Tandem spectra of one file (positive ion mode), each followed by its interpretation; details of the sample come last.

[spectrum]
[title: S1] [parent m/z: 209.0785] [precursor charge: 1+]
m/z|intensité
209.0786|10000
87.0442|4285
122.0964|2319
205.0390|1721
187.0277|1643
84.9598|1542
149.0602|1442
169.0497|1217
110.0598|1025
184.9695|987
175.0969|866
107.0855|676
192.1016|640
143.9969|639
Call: Ion formula probably C9H14NaO4+. Retention time: 1.0 min.

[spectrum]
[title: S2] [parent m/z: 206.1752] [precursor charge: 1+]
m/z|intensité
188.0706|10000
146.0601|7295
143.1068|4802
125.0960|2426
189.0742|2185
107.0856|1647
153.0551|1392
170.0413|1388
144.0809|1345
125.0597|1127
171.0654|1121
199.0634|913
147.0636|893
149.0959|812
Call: The ion is C10H24NO3+. A better scan would help confirm this. Much of the strong signal is not assigned to this ion. Retention time: 1.0 min.

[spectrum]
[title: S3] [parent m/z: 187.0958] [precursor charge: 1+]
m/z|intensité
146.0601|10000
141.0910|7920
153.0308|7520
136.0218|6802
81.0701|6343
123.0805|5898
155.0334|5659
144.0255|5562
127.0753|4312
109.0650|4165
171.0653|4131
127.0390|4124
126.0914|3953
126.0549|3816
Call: Ion C9H15O4+, likely [M+H]+ of C9H14O4; structure open. Much of the strong signal is not assigned to this ion. Retention time: 1.0 min.

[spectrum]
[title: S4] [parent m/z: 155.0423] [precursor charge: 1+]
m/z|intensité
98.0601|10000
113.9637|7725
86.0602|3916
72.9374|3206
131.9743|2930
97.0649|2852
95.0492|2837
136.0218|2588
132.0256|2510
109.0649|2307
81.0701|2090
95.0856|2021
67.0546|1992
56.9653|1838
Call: By mass alone: 86.0602 C4H8NO+. Retention time: 1.0 min.

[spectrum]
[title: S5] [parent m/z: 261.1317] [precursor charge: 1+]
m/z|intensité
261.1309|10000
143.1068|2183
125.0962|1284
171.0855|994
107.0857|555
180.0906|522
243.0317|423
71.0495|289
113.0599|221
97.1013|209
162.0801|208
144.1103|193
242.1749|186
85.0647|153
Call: By mass alone: 107.0857 C8H11+, 97.1013 C7H13+. Retention time: 1.0 min.

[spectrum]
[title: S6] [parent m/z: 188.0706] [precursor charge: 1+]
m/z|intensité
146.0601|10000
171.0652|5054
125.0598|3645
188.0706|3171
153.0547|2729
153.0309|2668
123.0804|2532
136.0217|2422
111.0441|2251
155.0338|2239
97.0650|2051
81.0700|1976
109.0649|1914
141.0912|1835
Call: Ion formula probably C11H10NO2+. Much of the strong signal is not assigned to this ion. Retention time: 1.0 min.

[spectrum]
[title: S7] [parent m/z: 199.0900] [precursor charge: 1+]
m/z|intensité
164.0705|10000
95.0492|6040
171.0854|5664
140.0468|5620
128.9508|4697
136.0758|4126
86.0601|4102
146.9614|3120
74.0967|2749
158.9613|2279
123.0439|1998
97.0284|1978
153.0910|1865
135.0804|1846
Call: By mass alone: 86.0601 C4H8NO+, 74.0967 C4H12N+. Retention time: 1.0 min.

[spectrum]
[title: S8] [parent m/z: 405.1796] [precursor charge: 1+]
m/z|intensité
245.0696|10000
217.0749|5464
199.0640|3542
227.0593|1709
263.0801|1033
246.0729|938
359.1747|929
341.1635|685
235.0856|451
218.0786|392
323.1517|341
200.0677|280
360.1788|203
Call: Ranked ion formulas (unconfirmed): C16H29N4O6S+ (97% of fragment height). Retention time: 1.0 min.

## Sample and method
Organism: Homo sapiens
Acquired on: Q Exactive
Extract: ethanol-water (9:1)
Material: oral cavity swab
Method: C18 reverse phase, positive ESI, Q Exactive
Time: day 2
Tags: SEED, untargeted metabolomics, fecal
MassIVE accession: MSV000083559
